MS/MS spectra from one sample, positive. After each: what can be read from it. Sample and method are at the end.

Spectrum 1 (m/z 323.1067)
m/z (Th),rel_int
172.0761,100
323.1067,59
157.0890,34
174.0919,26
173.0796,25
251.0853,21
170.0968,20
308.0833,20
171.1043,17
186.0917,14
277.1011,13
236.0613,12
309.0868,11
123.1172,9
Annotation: C15H19N2O4S+; most likely C15H18N2O4S as [M+H]+. No structure assigned. Likely class: Naphthalenes. It comes off at 944 s.
Peaks:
- 123.1172 C9H15+ (loss of C6H4N2O4S)
- 157.0890 C11H11N+•
- 172.0761 C11H10NO+ (loss of C4H9NO3S)
- 186.0917 C12H12NO+ (loss of C3H7NO3S)
- 251.0853 C12H15N2O2S+ (loss of C3H4O2)
- 277.1011 C14H17N2O2S+ (loss of CH2O2)
- 308.0833 C14H16N2O4S+•
- 323.1067 precursor
Candidates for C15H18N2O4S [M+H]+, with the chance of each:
- CN(C)c1cccc2c(S(=O)(=O)N(C)CC(=O)O)cccc12 0.40
- CC(NS(=O)(=O)c1cccc2c(N(C)C)cccc12)C(=O)O 0.19
- not listed 0.41

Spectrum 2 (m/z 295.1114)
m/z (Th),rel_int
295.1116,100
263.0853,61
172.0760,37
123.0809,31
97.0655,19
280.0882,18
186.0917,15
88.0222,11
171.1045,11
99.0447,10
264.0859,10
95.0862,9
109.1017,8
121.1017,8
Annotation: Tentative composition C14H19N2O3S+. This ion alone may not settle the call. It comes off at 945 s.
Peaks:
- 88.0222 C3H6NS+
- 95.0862 C7H11+
- 97.0655 C6H9O+ (loss of C8H10N2O2S)
- 99.0447 C5H7O2+ (loss of C9H12N2OS)
- 109.1017 C8H13+ (loss of C6H6N2O3S)
- 121.1017 C9H13+ (loss of C5H6N2O3S)
- 123.0809 C8H11O+ (loss of C6H8N2O2S)
- 172.0760 C11H10NO+ (loss of C3H9NO2S)
- 186.0917 C12H12NO+ (loss of C2H7NO2S)
- 263.0853 C13H15N2O2S+ (loss of CH4O)
- 280.0882 C13H16N2O3S+•
- 295.1116 precursor

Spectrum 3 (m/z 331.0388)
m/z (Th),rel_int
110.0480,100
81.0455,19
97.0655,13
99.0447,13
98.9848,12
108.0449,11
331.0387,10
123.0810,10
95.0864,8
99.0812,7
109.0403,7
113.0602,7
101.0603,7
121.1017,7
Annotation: By mass alone: 123.0810 C8H11O+, 121.1017 C9H13+, 113.0602 C6H9O2+, 109.0403 C5H5N2O+, 108.0449 C6H6NO+, 101.0603 C5H9O2+, 99.0812 C6H11O+, 99.0447 C5H7O2+, 97.0655 C6H9O+, 95.0864 C7H11+, 81.0455 C4H5N2+. It comes off at 945 s.

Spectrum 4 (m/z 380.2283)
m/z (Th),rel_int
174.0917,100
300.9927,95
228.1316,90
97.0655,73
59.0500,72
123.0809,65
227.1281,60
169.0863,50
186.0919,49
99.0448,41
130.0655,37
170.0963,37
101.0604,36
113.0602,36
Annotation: Tentative composition C17H34NO8+. It comes off at 943 s.
Peaks:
- 59.0500 C3H7O+
- 97.0655 C6H9O+
- 99.0448 C5H7O2+
- 101.0604 C5H9O2+
- 113.0602 C6H9O2+
- 123.0809 C8H11O+
- 130.0655 C9H8N+
- 169.0863 C9H13O3+
- 186.0919 C12H12NO+ (loss of C5H22O7)

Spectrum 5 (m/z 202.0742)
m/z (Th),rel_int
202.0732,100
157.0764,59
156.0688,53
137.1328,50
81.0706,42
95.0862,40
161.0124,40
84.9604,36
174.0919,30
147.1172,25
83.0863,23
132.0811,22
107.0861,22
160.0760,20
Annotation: Mass differences fit CH2O2 to 156.0688. By mass alone: 157.0764 C10H9N2+, 132.0811 C9H10N+, 95.0862 C7H11+, 83.0863 C6H11+, 81.0706 C6H9+. It comes off at 943 s.

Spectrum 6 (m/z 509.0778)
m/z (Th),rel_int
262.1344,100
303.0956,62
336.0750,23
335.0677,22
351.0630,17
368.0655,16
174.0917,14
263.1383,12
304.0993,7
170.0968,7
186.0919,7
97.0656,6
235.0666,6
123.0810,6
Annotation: By mass alone: 123.0810 C8H11O+, 97.0656 C6H9O+. It comes off at 944 s.

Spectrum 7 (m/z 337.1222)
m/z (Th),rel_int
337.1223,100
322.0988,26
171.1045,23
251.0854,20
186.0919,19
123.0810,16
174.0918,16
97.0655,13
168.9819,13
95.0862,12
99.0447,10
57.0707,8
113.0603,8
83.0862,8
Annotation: C16H21N2O4S+; most likely C16H20N2O4S as [M+H]+. No structure assigned. It comes off at 943 s.
Peaks:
- 57.0707 C4H9+
- 83.0862 C6H11+
- 95.0862 C7H11+
- 97.0655 C6H9O+
- 99.0447 C5H7O2+
- 113.0603 C6H9O2+
- 123.0810 C8H11O+
- 186.0919 C12H12NO+ (loss of C4H9NO3S)
- 251.0854 C12H15N2O2S+ (loss of C4H6O2)
- 322.0988 C15H18N2O4S+•
- 337.1223 precursor
Candidates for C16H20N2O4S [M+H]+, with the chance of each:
- CCC(NS(=O)(=O)c1cccc2c(N(C)C)cccc12)C(=O)O 0.45
- not listed 0.55

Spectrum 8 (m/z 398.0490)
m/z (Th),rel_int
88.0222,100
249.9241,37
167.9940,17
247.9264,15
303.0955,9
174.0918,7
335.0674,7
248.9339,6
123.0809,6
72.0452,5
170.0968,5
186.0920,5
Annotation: By mass alone: 123.0809 C8H11O+, 72.0452 C3H6NO+. It comes off at 944 s.

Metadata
Source given for the study: environmental samples
Sample metadata: material: fracking fluid; method: amino acid targeted analysis
Dataset: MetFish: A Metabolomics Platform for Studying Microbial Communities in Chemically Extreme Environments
